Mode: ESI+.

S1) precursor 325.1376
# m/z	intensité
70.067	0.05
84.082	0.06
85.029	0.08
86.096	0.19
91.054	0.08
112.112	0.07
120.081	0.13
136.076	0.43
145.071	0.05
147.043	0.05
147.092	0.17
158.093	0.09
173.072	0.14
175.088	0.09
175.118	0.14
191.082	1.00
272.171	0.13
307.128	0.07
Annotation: Fragments with one fitting formula: 147.092 C9H11N2+, 136.076 C8H10NO+, 120.081 C8H10N+, 112.112 C7H14N+, 91.054 C7H7+, 86.096 C5H12N+. Often a marker: 136.076 (tyrosine immonium), 86.096 (leucine or isoleucine immonium); isomers are possible. tR 3.2 min.

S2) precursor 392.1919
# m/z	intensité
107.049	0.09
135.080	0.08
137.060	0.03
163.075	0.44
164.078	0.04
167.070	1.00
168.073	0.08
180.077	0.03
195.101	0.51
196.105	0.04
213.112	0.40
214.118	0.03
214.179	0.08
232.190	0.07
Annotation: [M+NH4]+ of C17H26O9; a weak lead is Dihydrosyringin, COc1cc(CCCO)cc(OC)c1OC1OC(CO)C(O)C(O)C1O or something close to it. Class: Organooxygen compounds. tR 3.2 min.
Possible structures for C17H26O9 [M+NH4]+ (probability): Dihydrosyringin, COc1cc(CCCO)cc(OC)c1OC1OC(CO)C(O)C(O)C1O 0.59; none of these 0.41
Annotated peaks: 107.049 C7H7O+; 135.080 C9H11O+; 163.075 C10H11O2+; 167.070 C9H11O3+; 195.101 C11H15O3+; 213.112 C11H17O4+; 232.190 C12H26NO3+

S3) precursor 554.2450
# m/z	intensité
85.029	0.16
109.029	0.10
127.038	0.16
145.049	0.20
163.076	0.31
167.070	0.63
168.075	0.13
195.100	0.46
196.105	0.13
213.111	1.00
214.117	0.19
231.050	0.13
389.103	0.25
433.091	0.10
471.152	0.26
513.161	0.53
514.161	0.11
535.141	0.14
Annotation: Ion C23H40NO14+, likely [M+NH4]+ of C23H36O14; structure open. tR 3.1 min.
Annotated peaks: 85.029 C4H5O2+; 109.029 C6H5O2+; 127.038 C6H7O3+; 145.049 C6H9O4+; 163.076 C10H11O2+; 167.070 C9H11O3+; 195.100 C11H15O3+; 213.111 C11H17O4+; 231.050 C9H11O7+

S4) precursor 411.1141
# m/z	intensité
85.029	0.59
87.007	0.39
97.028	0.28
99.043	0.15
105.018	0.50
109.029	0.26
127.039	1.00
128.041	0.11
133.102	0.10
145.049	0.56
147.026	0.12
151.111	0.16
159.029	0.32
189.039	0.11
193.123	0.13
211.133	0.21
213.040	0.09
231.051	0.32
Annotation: Tentative composition C15H23O13+. tR 3.3 min.
Possible structures for C15H24O14 [M+H-H2O]+ (probability): O=C(O)CC(=O)OCC1OC(OC2C(CO)OC(O)C(O)C2O)C(O)C(O)C1O (in silico) 0.11; O=C(O)CC(=O)OCC1OC(OCC2OC(O)C(O)C(O)C2O)C(O)C(O)C1O (in silico) 0.06; none of these 0.83
Annotated peaks: 85.029 C4H5O2+; 87.007 C3H3O3+; 97.028 C5H5O2+; 99.043 C5H7O2+; 105.018 C3H5O4+; 109.029 C6H5O2+; 127.039 C6H7O3+; 133.102 C10H13+; 145.049 C6H9O4+; 151.111 C10H15O+; 159.029 C6H7O5+; 189.039 C7H9O6+; 193.123 C12H17O2+; 211.133 C12H19O3+

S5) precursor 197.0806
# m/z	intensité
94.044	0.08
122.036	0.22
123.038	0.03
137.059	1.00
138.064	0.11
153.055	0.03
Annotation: [M+H]+ of C10H12O4; a weak lead is 4Hydroxy3MEthoxyPhenylPropionic acid, COc1cc(CCC(=O)O)ccc1O or something close to it. tR 2.4 min.
Possible structures for C10H12O4 [M+H]+ (probability): 4Hydroxy3MEthoxyPhenylPropionic acid, COc1cc(CCC(=O)O)ccc1O 0.46; COC(=O)Cc1ccc(O)c(OC)c1 0.14; none of these 0.40
Annotated peaks: 122.036 C7H6O2+•; 137.059 C8H9O2+

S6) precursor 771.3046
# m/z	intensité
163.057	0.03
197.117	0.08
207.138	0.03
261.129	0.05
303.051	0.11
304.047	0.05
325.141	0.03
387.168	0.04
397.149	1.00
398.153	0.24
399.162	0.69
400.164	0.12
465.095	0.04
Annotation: [2M+Na]+ of C17H26O9; a weak lead is Dihydrosyringin, COc1cc(CCCO)cc(OC)c1OC1OC(CO)C(O)C(O)C1O or something close to it. Another ion of the same compound would help confirm this. tR 3.2 min.
Annotated peaks: 197.117 C11H17O3+; 397.149 C19H25O9+; 399.162 C17H28NaO9+

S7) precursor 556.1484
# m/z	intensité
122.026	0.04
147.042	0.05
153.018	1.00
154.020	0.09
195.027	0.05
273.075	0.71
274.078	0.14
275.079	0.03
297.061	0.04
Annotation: Tentative composition C24H30NO12S+. tR 2.9 min.
Annotated peaks: 153.018 C7H5O4+; 273.075 C15H13O5+; 297.061 C13H13O8+

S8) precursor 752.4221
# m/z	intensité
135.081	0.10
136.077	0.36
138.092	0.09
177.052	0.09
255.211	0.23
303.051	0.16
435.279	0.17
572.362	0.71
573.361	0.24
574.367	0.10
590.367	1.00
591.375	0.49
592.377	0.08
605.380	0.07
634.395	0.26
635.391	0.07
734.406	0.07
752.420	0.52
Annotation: Losses from the precursor: C6H10O5 to 590.367. Fragments with one fitting formula: 138.092 C8H12NO+, 135.081 C9H11O+. tR 3.7 min.

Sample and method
Source given for the study: food metagenome
MS platform: maXis
Preparation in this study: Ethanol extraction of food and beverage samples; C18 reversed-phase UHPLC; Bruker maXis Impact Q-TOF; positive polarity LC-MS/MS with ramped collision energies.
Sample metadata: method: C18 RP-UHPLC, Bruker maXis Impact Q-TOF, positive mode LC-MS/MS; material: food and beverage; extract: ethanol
Study: Global Foodomics dataset 3500
Tags: food
Repository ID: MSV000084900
